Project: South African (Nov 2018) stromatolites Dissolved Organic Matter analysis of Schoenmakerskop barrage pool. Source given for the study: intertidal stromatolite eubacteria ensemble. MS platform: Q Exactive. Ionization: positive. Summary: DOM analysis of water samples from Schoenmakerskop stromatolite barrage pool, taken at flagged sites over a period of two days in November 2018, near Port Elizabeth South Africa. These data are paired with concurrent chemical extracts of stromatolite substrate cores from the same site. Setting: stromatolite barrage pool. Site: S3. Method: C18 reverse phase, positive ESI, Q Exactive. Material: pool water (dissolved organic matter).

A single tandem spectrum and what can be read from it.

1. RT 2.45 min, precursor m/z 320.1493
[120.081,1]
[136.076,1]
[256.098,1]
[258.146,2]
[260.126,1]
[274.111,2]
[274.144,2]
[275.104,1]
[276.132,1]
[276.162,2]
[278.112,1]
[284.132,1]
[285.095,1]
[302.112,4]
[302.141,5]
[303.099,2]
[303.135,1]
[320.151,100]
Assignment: Tentative composition C17H22NO5+.
